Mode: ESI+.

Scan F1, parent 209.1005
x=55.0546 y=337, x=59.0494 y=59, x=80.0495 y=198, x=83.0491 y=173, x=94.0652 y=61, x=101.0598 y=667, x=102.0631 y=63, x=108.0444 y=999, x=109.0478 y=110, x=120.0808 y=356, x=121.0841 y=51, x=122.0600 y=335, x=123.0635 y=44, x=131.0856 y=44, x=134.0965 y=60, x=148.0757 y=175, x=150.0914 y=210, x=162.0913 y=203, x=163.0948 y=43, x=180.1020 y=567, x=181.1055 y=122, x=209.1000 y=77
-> Composition C11H14NO3+; not identified further. The selected precursor is its M+1 isotope peak. Elutes at 2.7 min.

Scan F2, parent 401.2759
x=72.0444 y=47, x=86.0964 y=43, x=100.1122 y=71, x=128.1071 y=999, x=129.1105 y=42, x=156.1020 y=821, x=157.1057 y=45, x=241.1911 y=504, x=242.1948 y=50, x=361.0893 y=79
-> By mass alone: 156.1020 C8H14NO2+, 128.1071 C7H14NO+, 100.1122 C6H14N+. Formula candidates: C19H37N4O5+ (score 0.32, explains 79%). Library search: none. Elutes at 2.7 min.

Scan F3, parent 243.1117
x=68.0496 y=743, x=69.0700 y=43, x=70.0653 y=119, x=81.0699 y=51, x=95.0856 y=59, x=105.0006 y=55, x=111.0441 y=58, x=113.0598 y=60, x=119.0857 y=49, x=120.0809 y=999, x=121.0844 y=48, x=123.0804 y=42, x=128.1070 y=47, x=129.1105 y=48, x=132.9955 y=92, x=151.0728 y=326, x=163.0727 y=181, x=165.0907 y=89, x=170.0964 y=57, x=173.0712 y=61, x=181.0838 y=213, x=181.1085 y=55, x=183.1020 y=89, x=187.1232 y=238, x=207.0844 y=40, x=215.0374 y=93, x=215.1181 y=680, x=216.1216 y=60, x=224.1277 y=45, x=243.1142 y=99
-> C14H15N2O2+; most likely C14H14N2O2 as [M+H]+. No structure assigned. Elutes at 2.8 min.
Peak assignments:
- 68.0496: C4H6N+
- 69.0700: C5H9+
- 70.0653: C4H8N+
- 81.0699: C6H9+
- 95.0856: C7H11+
- 111.0441: C6H7O2+
- 113.0598: C6H9O2+
- 119.0857: C9H11+
- 120.0809: C8H10N+
- 123.0804: C8H11O+
- 165.0907: C10H13O2+
- 170.0964: C12H12N+
- 173.0712: C10H9N2O+
- 187.1232: C12H15N2+
- 215.1181: C13H15N2O+
- 243.1142: C14H15N2O2+ precursor

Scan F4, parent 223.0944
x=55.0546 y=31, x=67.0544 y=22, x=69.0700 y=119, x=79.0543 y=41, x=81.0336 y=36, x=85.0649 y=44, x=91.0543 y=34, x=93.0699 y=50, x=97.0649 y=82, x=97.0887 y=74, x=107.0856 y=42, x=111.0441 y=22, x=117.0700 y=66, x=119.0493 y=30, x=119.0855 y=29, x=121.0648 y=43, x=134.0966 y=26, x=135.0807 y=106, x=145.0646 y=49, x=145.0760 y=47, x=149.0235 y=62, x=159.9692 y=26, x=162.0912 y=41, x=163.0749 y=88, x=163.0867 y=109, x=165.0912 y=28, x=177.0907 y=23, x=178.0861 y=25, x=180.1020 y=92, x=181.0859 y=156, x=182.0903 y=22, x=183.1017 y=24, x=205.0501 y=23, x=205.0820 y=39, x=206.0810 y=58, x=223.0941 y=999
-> C10H16NaO4+; most likely C10H16O4 as [M+Na]+. No structure assigned. Elutes at 2.8 min.
Peak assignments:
- 55.0546: C4H7+
- 67.0544: C5H7+
- 69.0700: C5H9+
- 79.0543: C6H7+
- 81.0336: C5H5O+
- 85.0649: C5H9O+
- 91.0543: C7H7+
- 93.0699: C7H9+
- 97.0649: C6H9O+
- 107.0856: C8H11+
- 111.0441: C6H7O2+
- 117.0700: C9H9+
- 119.0493: C8H7O+
- 119.0855: C9H11+
- 121.0648: C8H9O+
- 135.0807: C9H11O+
- 145.0646: C10H9O+
- 163.0749: C10H11O2+
- 181.0859: C10H13O3+
- 183.1017: C10H15O3+
- 223.0941: C10H16NaO4+ precursor

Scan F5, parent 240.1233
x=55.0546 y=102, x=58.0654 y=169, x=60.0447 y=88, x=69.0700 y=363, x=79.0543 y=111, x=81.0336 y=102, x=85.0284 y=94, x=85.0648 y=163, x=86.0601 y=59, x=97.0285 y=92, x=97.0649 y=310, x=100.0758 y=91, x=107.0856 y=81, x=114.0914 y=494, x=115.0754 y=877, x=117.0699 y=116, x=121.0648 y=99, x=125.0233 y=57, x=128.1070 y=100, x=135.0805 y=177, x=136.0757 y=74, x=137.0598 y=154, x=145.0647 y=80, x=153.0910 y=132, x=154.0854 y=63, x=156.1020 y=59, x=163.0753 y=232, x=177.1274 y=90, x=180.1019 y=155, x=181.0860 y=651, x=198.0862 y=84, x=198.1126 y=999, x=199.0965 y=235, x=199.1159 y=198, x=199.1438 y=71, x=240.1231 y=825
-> C12H18NO4+; most likely C12H17NO4 as [M+H]+. No structure assigned. Elutes at 2.7 min.
Peak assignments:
- 55.0546: C4H7+
- 58.0654: C3H8N+
- 60.0447: C2H6NO+
- 69.0700: C5H9+
- 79.0543: C6H7+
- 81.0336: C5H5O+
- 85.0284: C4H5O2+
- 85.0648: C5H9O+
- 86.0601: C4H8NO+
- 97.0285: C5H5O2+
- 97.0649: C6H9O+
- 100.0758: C5H10NO+
- 107.0856: C8H11+
- 114.0914: C6H12NO+
- 115.0754: C6H11O2+
- 117.0699: C9H9+
- 121.0648: C8H9O+
- 125.0233: C6H5O3+
- 128.1070: C7H14NO+
- 135.0805: C9H11O+
- 136.0757: C8H10NO+
- 137.0598: C8H9O2+
- 145.0647: C10H9O+
- 153.0910: C9H13O2+
- 154.0854: C8H12NO2+
- 156.1020: C8H14NO2+
- 163.0753: C10H11O2+
- 180.1019: C10H14NO2+
- 181.0860: C10H13O3+
- 198.1126: C10H16NO3+
- 199.0965: C10H15O4+
- 240.1231: C12H18NO4+ precursor

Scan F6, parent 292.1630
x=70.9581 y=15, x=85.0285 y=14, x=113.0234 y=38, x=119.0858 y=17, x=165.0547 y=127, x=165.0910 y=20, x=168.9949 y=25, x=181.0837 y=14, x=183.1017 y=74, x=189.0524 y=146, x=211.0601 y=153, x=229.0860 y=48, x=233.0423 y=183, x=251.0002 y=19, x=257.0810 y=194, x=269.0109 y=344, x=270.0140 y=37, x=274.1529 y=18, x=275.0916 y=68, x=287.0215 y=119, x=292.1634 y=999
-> Best ion formula, uncertain: C13H23N3NaO3+. This ion alone may not settle the call. Elutes at 2.7 min.

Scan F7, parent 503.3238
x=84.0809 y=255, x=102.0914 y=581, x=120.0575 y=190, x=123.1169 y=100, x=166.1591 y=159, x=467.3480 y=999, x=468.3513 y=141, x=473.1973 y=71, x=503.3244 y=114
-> Precursor loses HCl to 467.3480. By mass alone: 166.1591 C11H20N+, 123.1169 C9H15+, 102.0914 C5H12NO+, 84.0809 C5H10N+. Often a marker: 84.0809 (lysine or pipecolate immonium); isomers are possible. No formula scored well. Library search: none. Elutes at 2.7 min.

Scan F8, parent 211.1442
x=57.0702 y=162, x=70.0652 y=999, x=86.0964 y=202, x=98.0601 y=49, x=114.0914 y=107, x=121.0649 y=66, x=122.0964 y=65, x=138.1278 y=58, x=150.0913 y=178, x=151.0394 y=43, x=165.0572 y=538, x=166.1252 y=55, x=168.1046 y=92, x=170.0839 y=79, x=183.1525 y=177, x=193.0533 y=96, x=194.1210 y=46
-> By mass alone: 150.0913 C9H12NO+, 138.1278 C9H16N+, 122.0964 C8H12N+, 121.0649 C8H9O+, 114.0914 C6H12NO+, 86.0964 C5H12N+, 70.0652 C4H8N+, 57.0702 C4H9+. Often a marker: 86.0964 (leucine or isoleucine immonium), 70.0652 (proline immonium); isomers are possible. No formula scored well. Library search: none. Elutes at 2.7 min.

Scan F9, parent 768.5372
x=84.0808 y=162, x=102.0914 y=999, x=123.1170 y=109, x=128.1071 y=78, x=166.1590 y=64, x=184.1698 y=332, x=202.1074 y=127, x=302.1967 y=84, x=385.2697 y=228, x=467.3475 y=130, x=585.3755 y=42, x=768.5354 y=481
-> By mass alone: 166.1590 C11H20N+, 128.1071 C7H14NO+, 123.1170 C9H15+, 102.0914 C5H12NO+, 84.0808 C5H10N+. Often a marker: 84.0808 (lysine or pipecolate immonium); isomers are possible. No formula scored well. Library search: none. Elutes at 2.7 min.

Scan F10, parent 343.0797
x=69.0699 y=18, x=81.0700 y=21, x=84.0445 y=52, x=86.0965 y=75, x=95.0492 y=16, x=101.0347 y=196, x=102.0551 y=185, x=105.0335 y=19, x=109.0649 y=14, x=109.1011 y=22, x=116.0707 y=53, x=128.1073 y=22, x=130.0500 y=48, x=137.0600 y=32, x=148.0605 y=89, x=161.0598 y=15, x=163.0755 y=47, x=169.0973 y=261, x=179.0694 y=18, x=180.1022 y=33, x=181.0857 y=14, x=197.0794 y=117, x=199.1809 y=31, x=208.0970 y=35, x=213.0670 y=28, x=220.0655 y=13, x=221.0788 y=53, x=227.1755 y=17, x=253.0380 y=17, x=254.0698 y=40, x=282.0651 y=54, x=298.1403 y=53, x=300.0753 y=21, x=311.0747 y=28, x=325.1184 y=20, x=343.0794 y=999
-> By mass alone: 169.0973 C8H13N2O2+, 148.0605 C5H10NO4+, 130.0500 C5H8NO3+, 128.1073 C7H14NO+, 116.0707 C5H10NO2+, 109.1011 C8H13+, 109.0649 C7H9O+, 102.0551 C4H8NO2+, 101.0347 C3H5N2O2+, 95.0492 C6H7O+, 86.0965 C5H12N+, 84.0445 C4H6NO+, 81.0700 C6H9+, 69.0699 C5H9+. Often a marker: 86.0965 (leucine or isoleucine immonium), 84.0445 (glutamate or glutamine fragment); isomers are possible. No formula scored well. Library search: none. Elutes at 2.7 min.

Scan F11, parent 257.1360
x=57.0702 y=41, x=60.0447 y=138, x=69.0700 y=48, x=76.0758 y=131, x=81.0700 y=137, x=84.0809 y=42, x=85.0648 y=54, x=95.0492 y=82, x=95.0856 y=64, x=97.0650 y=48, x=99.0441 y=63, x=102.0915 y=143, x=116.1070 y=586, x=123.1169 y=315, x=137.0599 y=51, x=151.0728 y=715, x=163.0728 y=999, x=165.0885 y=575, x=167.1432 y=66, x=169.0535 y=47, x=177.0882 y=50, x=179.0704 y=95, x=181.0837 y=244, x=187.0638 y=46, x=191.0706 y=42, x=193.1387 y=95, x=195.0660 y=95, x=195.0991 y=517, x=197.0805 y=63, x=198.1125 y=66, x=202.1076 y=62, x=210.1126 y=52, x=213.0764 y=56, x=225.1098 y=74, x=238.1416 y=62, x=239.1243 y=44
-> By mass alone: 116.1070 C6H14NO+, 102.0915 C5H12NO+, 95.0856 C7H11+, 85.0648 C5H9O+, 81.0700 C6H9+, 76.0758 C3H10NO+, 60.0447 C2H6NO+. No formula scored well. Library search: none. Elutes at 2.8 min.

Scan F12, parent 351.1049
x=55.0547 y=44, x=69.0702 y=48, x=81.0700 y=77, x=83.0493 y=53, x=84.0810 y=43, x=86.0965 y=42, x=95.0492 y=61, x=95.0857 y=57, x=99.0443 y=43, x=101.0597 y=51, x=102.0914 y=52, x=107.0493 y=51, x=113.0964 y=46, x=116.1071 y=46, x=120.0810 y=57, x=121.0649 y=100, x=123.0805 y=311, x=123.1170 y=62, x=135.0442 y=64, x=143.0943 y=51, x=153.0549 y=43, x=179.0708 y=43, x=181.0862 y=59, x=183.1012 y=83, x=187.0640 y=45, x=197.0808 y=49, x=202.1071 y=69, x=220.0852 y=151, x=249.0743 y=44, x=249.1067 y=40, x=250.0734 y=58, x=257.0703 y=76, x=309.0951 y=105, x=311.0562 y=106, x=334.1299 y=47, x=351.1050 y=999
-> Precursor loses C2H2O to 309.0951. By mass alone: 153.0549 C8H9O3+, 123.1170 C9H15+, 123.0805 C8H11O+, 121.0649 C8H9O+, 120.0810 C8H10N+, 116.1071 C6H14NO+, 113.0964 C7H13O+, 107.0493 C7H7O+, 102.0914 C5H12NO+, 101.0597 C5H9O2+, 99.0443 C5H7O2+, 95.0857 C7H11+, 95.0492 C6H7O+, 86.0965 C5H12N+, 84.0810 C5H10N+, 83.0493 C5H7O+, 81.0700 C6H9+, 69.0702 C5H9+, 55.0547 C4H7+. Often a marker: 120.0810 (phenylalanine immonium); isomers are possible. No formula scored well. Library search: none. Elutes at 2.8 min.

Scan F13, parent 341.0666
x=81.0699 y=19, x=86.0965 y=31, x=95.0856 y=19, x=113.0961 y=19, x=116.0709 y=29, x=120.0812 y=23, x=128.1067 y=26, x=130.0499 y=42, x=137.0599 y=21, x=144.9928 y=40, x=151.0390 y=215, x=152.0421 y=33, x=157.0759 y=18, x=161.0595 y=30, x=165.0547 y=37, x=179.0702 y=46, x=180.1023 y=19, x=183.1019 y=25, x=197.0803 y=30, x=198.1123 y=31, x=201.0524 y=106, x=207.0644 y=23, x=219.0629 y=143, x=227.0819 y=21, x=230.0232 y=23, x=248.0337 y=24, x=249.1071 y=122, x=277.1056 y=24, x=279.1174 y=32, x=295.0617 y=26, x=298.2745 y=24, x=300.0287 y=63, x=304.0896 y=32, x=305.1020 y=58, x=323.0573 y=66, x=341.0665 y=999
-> Precursor loses H2O to 323.0573, CH2O2 to 295.0617. By mass alone: 157.0759 C10H9N2+, 130.0499 C5H8NO3+, 120.0812 C8H10N+, 116.0709 C5H10NO2+, 113.0961 C7H13O+, 95.0856 C7H11+, 86.0965 C5H12N+, 81.0699 C6H9+. No formula scored well. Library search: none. Elutes at 2.7 min.

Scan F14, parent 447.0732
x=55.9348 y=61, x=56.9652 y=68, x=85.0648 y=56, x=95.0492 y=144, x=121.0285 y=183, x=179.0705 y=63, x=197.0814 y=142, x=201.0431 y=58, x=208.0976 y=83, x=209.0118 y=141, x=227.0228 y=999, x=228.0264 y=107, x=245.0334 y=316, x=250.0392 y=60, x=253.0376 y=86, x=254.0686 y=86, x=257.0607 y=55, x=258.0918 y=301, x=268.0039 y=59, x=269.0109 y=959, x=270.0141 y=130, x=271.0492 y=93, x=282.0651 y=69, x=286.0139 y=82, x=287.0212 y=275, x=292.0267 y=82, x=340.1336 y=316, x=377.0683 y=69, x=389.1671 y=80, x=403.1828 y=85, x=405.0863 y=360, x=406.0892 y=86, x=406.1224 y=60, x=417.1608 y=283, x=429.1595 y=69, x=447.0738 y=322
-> By mass alone: 95.0492 C6H7O+, 85.0648 C5H9O+. No formula scored well. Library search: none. Elutes at 2.7 min.

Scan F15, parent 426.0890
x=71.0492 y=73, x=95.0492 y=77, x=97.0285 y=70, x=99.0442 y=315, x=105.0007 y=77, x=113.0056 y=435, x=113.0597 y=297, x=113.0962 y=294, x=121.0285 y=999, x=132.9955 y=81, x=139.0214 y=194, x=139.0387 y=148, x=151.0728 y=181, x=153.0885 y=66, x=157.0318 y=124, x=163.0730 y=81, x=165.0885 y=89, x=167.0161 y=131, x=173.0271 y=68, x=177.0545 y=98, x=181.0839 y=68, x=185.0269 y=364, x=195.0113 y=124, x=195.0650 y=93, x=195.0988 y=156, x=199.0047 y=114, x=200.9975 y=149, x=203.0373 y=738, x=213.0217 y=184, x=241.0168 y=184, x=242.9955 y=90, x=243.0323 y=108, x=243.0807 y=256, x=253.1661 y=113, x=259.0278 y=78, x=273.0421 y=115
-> Best ion formula, uncertain: C15H24NO9S2+. A better scan would help confirm this. Elutes at 2.8 min.
Peak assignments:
- 71.0492: C4H7O+
- 95.0492: C6H7O+
- 97.0285: C5H5O2+
- 99.0442: C5H7O2+
- 105.0007: C3H5O2S+
- 113.0056: C5H5OS+
- 113.0597: C6H9O2+
- 113.0962: C7H13O+
- 121.0285: C7H5O2+
- 132.9955: C4H5O3S+
- 139.0214: C7H7OS+
- 139.0387: C7H7O3+
- 157.0318: C7H9O2S+
- 167.0161: C8H7O2S+
- 173.0271: C7H9O3S+
- 177.0545: C10H9O3+
- 185.0269: C8H9O3S+
- 195.0113: C9H7O3S+
- 195.0650: C10H11O4+
- 203.0373: C8H11O4S+
- 213.0217: C9H9O4S+
- 241.0168: C10H9O5S+
- 242.9955: C9H7O6S+
- 243.0323: C10H11O5S+
- 259.0278: C10H11O6S+
- 273.0421: C11H13O6S+

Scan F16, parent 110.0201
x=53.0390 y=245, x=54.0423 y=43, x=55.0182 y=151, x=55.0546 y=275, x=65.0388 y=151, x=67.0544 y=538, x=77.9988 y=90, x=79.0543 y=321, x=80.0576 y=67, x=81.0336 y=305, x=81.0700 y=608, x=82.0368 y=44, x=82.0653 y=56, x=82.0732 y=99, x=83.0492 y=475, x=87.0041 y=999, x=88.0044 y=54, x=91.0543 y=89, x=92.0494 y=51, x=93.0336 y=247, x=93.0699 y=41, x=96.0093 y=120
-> By mass alone: 65.0388 C5H5+, 55.0182 C3H3O+. No formula scored well. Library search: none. Elutes at 2.7 min.

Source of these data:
Sample origin: Alternaria
Mass spectrometer: Q Exactive
Extract: ethyl acetate
Time: 3 weeks
Method: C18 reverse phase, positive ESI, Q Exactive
Material: fungal culture extract
Study: Chemical and Genetic Fungal Diversity
